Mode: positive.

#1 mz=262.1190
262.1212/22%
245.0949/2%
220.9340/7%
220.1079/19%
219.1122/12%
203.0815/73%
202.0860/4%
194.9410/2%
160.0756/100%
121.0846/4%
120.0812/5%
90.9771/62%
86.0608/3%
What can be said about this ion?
Tentative composition C13H16N3O3+. It comes off at 3.2 min.
Peaks:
  262.1212: C13H16N3O3+ precursor
  220.1079: C11H14N3O2+
  219.1122: C12H15N2O2+
  203.0815: C11H11N2O2+
  160.0756: C10H10NO+
  120.0812: C8H10N+

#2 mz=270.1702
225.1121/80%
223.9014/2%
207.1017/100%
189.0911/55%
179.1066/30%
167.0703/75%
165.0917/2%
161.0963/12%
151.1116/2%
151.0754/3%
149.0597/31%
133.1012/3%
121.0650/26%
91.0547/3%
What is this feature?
C14H24NO4+; most likely C14H20O4 as [M+NH4]+. No structure assigned. It comes off at 3.3 min.
Peaks:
  225.1121: C12H17O4+
  207.1017: C12H15O3+
  189.0911: C12H13O2+
  179.1066: C11H15O2+
  167.0703: C9H11O3+
  161.0963: C11H13O+
  121.0650: C8H9O+

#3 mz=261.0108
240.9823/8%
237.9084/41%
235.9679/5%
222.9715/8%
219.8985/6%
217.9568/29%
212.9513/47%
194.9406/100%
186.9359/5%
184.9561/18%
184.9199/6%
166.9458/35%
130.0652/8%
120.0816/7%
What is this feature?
Likely inorganic or metal-containing ion. It comes off at 2.9 min.

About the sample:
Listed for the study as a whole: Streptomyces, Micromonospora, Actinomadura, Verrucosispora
Mass spectrometer: Q Exactive
Study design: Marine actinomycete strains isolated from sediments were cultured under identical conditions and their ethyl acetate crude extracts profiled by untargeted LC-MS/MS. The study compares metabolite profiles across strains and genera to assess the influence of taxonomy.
Method: Q Exactive, C18, positive mode
Time: 7 days
Extract: ethyl acetate
Material: bacterial culture crude extract
Strain: PTE-066
Medium: medium A1
Project: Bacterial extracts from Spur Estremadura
